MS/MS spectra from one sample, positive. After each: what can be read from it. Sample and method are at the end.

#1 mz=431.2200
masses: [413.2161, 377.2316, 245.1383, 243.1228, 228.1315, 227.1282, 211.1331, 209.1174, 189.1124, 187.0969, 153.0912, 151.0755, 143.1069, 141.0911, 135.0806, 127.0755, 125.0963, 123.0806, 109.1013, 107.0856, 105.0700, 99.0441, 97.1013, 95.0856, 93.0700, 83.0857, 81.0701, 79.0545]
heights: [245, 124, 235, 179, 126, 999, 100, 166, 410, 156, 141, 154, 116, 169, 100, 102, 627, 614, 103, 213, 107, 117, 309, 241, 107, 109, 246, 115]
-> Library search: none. Formula candidates: C21H36O7P+ 0.44. By mass alone: 107.0856 C8H11+, 105.0700 C8H9+, 97.1013 C7H13+, 95.0856 C7H11+, 93.0700 C7H9+, 83.0857 C6H11+, 81.0701 C6H9+, 79.0545 C6H7+. Observed at 2.9 min.

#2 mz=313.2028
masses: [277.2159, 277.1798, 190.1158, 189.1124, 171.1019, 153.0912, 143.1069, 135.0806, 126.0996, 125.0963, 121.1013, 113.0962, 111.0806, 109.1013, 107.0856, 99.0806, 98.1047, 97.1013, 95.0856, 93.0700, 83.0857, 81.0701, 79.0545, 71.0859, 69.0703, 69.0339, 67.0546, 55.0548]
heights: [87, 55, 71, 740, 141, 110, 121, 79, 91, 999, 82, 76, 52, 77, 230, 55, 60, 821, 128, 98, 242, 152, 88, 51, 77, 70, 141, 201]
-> Assigned ions: 189.1124 C9H17O4+, 125.0963 C8H13O+, 97.1013 C7H13+. Tentative composition C17H29O5+. (p = 0.88). Observed at 3.3 min.

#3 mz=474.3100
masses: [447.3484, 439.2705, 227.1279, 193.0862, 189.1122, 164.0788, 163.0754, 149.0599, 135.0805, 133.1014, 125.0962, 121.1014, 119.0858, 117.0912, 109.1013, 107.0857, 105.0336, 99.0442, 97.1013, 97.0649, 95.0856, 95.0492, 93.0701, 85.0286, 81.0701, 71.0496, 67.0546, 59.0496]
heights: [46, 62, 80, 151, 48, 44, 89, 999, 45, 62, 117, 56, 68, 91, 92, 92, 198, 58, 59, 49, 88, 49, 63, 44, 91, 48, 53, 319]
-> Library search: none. Formula: undetermined. By mass alone: 133.1014 C10H13+, 119.0858 C9H11+, 109.1013 C8H13+, 107.0857 C8H11+, 95.0856 C7H11+, 93.0701 C7H9+, 81.0701 C6H9+, 59.0496 C3H7O+. Observed at 3.5 min.

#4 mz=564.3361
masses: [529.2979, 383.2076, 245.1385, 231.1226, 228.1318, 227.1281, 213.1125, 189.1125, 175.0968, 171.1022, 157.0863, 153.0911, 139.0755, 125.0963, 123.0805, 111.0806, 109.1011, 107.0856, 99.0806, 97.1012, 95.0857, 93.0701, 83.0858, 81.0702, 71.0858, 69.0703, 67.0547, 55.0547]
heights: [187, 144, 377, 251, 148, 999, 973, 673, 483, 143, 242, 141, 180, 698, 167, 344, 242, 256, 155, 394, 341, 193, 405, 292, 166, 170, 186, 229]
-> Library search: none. Formula candidates: C27H50NO11+ 0.20; C31H50NO6S+ 0.10. Neutral losses: H2O + NH3 to 529.2979. By mass alone: 109.1011 C8H13+, 107.0856 C8H11+, 97.1012 C7H13+, 95.0857 C7H11+, 93.0701 C7H9+, 83.0858 C6H11+, 81.0702 C6H9+, 55.0547 C4H7+. Observed at 3.7 min.

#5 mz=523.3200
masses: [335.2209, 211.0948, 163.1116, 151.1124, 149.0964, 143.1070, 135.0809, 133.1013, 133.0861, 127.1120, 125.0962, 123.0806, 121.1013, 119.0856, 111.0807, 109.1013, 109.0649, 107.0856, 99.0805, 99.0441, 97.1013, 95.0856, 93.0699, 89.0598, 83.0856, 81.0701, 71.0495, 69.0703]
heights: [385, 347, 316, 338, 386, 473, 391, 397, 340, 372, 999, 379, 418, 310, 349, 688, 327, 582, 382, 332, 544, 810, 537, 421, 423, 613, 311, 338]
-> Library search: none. Formula: undetermined. By mass alone: 109.1013 C8H13+, 107.0856 C8H11+, 97.1013 C7H13+, 95.0856 C7H11+, 93.0699 C7H9+, 89.0598 C4H9O2+, 83.0856 C6H11+, 81.0701 C6H9+. Commonly read as 89.0598 (polyethylene glycol unit), though other structures fit. Observed at 3.7 min.

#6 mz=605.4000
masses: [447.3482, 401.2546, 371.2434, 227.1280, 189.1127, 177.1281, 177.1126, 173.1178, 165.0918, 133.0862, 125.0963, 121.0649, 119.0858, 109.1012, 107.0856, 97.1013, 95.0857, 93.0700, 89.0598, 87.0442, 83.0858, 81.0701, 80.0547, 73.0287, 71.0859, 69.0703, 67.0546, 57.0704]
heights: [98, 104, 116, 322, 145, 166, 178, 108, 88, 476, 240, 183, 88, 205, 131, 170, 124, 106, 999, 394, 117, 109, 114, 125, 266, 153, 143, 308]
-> Tentative composition C30H57N2O10+. Another ion of the same compound would help confirm this. (p = 0.76). Observed at 4.1 min.

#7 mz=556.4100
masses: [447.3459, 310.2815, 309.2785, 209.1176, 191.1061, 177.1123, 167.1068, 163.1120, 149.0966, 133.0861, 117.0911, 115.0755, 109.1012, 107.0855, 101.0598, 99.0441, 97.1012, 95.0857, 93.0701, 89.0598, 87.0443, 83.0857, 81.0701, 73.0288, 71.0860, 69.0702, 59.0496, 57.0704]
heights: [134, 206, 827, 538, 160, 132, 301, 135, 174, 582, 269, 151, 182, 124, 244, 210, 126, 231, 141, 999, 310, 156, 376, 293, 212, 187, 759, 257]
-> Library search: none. Formula: undetermined. By mass alone: 95.0857 C7H11+, 89.0598 C4H9O2+, 87.0443 C4H7O2+, 81.0701 C6H9+, 73.0288 C3H5O2+, 71.0860 C5H11+, 59.0496 C3H7O+, 57.0704 C4H9+. Commonly read as 89.0598 (polyethylene glycol unit), though other structures fit. Observed at 5.1 min.

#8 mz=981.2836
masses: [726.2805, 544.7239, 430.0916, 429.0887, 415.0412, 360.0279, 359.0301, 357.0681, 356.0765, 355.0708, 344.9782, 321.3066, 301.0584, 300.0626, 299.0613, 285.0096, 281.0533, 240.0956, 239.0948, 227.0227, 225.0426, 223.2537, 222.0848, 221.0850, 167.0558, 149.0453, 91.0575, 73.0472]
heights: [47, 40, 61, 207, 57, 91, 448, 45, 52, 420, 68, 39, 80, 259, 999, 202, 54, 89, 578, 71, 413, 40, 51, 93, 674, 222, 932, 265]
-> Likely siloxane background ion. (p = 0.95). Observed at 5.6 min.

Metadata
Organism: Homo sapiens
MS platform: Q Exactive
Study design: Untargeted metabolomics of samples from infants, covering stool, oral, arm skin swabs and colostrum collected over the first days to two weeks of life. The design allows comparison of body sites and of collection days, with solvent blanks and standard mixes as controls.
Material: arm skin swab
Method: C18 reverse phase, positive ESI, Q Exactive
Extract: ethanol-water (9:1)
Time: day 1
MassIVE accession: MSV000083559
